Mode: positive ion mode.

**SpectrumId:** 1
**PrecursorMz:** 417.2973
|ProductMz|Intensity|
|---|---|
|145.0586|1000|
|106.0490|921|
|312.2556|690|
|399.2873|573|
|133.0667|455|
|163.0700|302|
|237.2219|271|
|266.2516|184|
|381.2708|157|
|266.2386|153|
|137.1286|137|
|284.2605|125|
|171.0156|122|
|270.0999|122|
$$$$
The ion is C21H41N2O6+. A better scan would help confirm this. Observed at 4.5 min.

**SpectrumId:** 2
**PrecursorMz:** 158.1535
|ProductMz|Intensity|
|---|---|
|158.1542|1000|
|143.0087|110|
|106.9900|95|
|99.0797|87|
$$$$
Ion formula probably C9H20NO+. Observed at 3.4 min.

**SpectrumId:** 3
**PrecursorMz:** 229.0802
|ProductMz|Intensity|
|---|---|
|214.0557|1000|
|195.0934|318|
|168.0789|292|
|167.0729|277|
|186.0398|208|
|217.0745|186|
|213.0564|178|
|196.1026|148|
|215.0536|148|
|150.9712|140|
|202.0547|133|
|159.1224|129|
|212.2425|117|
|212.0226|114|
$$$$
No formula scored well. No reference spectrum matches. Observed at 3.5 min.

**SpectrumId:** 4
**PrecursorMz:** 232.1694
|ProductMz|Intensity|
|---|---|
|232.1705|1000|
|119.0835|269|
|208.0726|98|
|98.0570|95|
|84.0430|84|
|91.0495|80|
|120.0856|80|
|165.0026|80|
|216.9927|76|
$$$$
Ion formula probably C15H22NO+. Observed at 3.7 min.

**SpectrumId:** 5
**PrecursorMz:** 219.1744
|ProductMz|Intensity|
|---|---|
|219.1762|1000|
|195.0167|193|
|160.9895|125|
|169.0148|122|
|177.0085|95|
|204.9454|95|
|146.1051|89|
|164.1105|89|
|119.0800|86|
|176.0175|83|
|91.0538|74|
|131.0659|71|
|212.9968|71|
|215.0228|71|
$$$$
By mass alone: 91.0538 C7H7+. Possible markers: 91.0538 (benzyl or tropylium). No formula scored well. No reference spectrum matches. Observed at 4.9 min.

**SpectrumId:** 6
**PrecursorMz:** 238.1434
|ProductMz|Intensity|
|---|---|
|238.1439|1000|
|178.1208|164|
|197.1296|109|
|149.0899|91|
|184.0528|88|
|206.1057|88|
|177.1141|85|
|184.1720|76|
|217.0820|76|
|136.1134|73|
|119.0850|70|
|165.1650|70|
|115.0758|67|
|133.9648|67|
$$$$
Ion formula probably C13H20NO3+. Observed at 3.4 min.

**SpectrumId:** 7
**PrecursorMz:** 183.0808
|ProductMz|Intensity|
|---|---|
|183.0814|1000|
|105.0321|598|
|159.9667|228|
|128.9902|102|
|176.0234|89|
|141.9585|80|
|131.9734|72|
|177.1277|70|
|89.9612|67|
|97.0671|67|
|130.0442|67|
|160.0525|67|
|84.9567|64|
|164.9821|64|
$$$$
[M+H]+ of C13H10O; best candidate, uncertain: Benzophenone, O=C(c1ccccc1)c1ccccc1. Observed at 3.8 min.

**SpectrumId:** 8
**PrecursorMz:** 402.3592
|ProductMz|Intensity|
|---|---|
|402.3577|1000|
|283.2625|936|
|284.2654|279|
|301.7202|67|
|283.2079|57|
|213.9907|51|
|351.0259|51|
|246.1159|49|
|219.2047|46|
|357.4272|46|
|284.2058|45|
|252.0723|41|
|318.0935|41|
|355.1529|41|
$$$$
[M]+ of C23H48NO4; a weak lead is 2-hexadecanoyloxyethyl-bis(2-hydroxyethyl)-methylazanium, CCCCCCCCCCCCCCCC(=O)OCC[N+](C)(CCO)CCO or something close to it. A better scan would help confirm this. Observed at 4.7 min.
Fragment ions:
283.2625 C18H35O2+
402.3577 precursor
Candidates, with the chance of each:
2-hexadecanoyloxyethyl-bis(2-hydroxyethyl)-methylazanium, CCCCCCCCCCCCCCCC(=O)OCC[N+](C)(CCO)CCO as [M]+, p=64%
2-[2-[2-(methylamino)ethoxy]ethoxy]ethyl hexadecanoate, CCCCCCCCCCCCCCCC(=O)OCCOCCOCCNC as [M+H]+, p=3%
none of these, p=33%

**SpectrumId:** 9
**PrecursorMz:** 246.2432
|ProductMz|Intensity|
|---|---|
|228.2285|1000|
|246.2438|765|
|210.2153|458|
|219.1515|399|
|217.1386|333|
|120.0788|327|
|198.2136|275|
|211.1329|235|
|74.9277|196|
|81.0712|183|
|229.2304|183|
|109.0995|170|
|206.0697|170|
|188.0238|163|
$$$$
Ion formula probably C14H32NO2+. Observed at 3.2 min.

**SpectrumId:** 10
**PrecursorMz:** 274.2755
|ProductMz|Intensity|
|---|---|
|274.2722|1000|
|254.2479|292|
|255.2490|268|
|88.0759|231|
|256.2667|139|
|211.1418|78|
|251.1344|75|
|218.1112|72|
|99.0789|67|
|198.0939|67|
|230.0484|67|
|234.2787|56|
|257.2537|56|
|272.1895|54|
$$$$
Ion formula probably C16H36NO2+. A better scan would help confirm this. Observed at 3.5 min.

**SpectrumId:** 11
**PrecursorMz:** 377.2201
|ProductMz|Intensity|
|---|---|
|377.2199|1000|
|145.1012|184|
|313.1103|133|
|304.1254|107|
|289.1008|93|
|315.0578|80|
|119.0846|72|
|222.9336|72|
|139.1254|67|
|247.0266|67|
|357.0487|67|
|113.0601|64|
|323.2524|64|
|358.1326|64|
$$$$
Ion formula probably C22H30N2NaO2+. This ion alone may not settle the call. Observed at 3.7 min.

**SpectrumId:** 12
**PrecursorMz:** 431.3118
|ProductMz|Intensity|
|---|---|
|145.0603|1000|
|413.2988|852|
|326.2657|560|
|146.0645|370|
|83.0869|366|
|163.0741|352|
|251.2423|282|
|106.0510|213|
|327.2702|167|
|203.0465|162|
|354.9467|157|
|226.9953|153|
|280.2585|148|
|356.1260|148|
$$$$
Ion formula probably C22H43N2O6+. Observed at 4.8 min.

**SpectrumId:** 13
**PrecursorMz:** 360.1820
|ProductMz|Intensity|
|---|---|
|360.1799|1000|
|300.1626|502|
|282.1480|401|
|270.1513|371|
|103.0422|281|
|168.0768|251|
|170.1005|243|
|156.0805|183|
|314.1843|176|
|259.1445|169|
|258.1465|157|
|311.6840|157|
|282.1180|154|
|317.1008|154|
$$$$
Ion formula probably C20H26NO5+. A better scan would help confirm this. Observed at 3.2 min.

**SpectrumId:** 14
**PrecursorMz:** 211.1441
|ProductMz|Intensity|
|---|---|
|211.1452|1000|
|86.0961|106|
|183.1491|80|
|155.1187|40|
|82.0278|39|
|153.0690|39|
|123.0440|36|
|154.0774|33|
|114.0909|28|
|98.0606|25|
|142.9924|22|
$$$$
Likely Cyclo(proline-leucine), CC(C)CC1NC(=O)C2CCCN2C1=O or a close isomer (C11H18N2O2, [M+H]+). Class: Carboxylic acids and derivatives. Observed at 7.9 min.
Fragment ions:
82.0278 C4H4NO+
86.0961 C5H12N+
98.0606 C5H8NO+
114.0909 C6H12NO+
123.0440 C7H7O2+
155.1187 C8H15N2O+
183.1491 C10H19N2O+
211.1452 precursor
Candidates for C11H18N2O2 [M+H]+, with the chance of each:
Cyclo(proline-leucine), CC(C)CC1NC(=O)C2CCCN2C1=O, p=78%
none of these, p=22%

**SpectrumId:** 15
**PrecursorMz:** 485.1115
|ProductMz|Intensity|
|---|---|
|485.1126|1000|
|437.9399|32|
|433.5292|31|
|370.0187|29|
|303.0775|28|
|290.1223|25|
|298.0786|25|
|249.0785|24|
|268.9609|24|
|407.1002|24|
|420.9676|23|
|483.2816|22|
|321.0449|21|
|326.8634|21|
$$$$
Ion formula probably C23H21F3N2NaO3S+. This ion alone may not settle the call. Observed at 5.9 min.

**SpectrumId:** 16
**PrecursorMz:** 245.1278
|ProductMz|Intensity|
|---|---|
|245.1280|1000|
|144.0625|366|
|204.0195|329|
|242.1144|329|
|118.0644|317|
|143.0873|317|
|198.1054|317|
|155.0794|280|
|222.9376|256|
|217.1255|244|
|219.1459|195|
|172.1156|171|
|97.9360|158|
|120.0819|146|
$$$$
Ion formula probably C14H17N2O2+. A better scan would help confirm this. Observed at 3.8 min.

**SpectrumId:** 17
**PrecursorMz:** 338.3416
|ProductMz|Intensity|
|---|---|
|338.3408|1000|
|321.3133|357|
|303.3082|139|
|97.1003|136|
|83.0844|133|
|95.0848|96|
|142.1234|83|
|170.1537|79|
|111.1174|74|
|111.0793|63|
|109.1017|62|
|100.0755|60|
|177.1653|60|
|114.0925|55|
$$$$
A weak lead: FA 22:1 amide, C22H43NO, [M+H]+. Observed at 7.8 min.
Fragment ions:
83.0844 C6H11+
95.0848 C7H11+
97.1003 C7H13+
100.0755 C5H10NO+
109.1017 C8H13+
111.0793 C7H11O+
111.1174 C8H15+
142.1234 C8H16NO+
170.1537 C10H20NO+
321.3133 C22H41O+
338.3408 precursor

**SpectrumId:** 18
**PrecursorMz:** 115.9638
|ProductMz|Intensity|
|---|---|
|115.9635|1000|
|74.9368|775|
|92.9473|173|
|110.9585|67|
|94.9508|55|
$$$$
Likely inorganic or metal-containing ion. A better scan would help confirm this. Observed at 7.5 min.

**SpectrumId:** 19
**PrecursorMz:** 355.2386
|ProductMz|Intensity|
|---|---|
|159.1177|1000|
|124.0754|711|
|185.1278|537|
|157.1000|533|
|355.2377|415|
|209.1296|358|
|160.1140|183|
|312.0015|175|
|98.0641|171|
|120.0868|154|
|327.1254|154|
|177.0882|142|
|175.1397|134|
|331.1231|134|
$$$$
Ion formula probably C22H31N2O2+. Observed at 3.6 min.

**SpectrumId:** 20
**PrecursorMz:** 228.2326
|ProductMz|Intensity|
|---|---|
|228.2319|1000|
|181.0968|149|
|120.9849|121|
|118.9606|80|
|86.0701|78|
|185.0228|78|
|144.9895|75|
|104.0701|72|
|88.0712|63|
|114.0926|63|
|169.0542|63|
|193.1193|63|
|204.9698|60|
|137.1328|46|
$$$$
The ion is C14H30NO+. A better scan would help confirm this. Observed at 5.3 min.

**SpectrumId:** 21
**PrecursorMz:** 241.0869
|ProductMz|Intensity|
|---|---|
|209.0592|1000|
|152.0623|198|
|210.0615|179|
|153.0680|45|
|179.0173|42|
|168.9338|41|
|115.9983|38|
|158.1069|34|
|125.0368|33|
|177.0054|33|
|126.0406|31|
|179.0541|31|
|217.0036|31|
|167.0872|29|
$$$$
[M+H]+ of C15H12O3, probably Methyl 2-benzoylbenzoate, COC(=O)c1ccccc1C(=O)c1ccccc1. Class: Benzene and substituted derivatives. A better scan would help confirm this. Observed at 3.6 min.
Fragment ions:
152.0623 C12H8+•
209.0592 C14H9O2+
Candidates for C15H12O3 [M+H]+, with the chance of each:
Methyl 2-benzoylbenzoate, COC(=O)c1ccccc1C(=O)c1ccccc1, p=72%
none of these, p=28%

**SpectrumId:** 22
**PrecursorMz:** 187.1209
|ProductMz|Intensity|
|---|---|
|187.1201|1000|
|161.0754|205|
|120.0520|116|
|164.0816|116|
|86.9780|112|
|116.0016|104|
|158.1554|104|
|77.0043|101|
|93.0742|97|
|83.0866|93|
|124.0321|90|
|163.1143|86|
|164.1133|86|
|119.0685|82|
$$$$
The ion is C10H16N2Na+. This ion alone may not settle the call. Observed at 3.3 min.

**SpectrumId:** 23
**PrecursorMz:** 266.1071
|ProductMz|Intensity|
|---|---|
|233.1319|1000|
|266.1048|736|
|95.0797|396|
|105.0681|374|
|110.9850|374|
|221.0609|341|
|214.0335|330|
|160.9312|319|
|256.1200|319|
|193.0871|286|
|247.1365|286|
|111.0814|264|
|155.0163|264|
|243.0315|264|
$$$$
By mass alone: 111.0814 C7H11O+. No formula scored well. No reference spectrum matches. Observed at 3.4 min.

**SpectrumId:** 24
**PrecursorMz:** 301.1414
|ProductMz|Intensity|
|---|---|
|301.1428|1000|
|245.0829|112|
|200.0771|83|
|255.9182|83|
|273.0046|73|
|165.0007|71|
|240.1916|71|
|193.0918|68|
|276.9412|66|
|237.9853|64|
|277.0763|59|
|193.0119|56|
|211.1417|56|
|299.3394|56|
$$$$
Ion formula probably C16H22NaO4+. A better scan would help confirm this. Observed at 5.0 min.

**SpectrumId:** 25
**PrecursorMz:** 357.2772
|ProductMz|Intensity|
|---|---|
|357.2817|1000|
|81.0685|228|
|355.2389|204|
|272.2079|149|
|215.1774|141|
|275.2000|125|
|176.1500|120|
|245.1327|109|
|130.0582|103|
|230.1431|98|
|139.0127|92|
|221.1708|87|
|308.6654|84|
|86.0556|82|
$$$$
By mass alone: 139.0127 C5H3N2O3+. No formula scored well. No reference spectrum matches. Observed at 3.7 min.

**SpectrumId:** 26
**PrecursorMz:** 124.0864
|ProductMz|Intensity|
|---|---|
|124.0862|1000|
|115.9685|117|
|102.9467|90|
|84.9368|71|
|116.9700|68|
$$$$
Ion formula probably C6H10N3+. Observed at 7.6 min.

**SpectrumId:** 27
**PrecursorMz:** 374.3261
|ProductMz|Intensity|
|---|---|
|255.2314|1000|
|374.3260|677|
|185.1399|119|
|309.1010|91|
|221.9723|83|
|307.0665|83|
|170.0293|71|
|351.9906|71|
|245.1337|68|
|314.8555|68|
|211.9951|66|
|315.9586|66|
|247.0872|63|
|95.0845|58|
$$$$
Ion formula probably C21H44NO4+. Observed at 4.1 min.
Fragment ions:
95.0845 C7H11+
255.2314 C16H31O2+
374.3260 precursor

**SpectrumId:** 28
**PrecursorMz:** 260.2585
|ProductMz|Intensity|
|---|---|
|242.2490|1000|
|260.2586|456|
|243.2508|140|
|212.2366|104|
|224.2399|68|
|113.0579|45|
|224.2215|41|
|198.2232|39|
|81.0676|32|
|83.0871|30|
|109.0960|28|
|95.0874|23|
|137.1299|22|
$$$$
Likely formula C15H33NO2 ([M+H]+, ion C15H34NO2+). A better scan would help confirm this. Observed at 3.4 min.
Fragment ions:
212.2366 C14H30N+
242.2490 C15H32NO+
260.2586 precursor

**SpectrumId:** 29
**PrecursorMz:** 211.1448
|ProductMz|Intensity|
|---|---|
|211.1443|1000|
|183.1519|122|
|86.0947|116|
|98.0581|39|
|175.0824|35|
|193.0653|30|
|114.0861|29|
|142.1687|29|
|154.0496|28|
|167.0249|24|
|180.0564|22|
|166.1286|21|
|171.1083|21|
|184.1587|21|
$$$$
The ion is C11H19N2O2+. A better scan would help confirm this. Observed at 5.5 min.

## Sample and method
Species named by the depositors: Homo sapiens
Instrument: maXis
Extract: SPE, 100% methanol elution
Strain: Bacteroides sp. 2 1 22
Setting: anaerobic
Material: culture supernatant
Medium: reinforced clostridial medium
Method: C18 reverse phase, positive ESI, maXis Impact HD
Project: HMP cultures full set
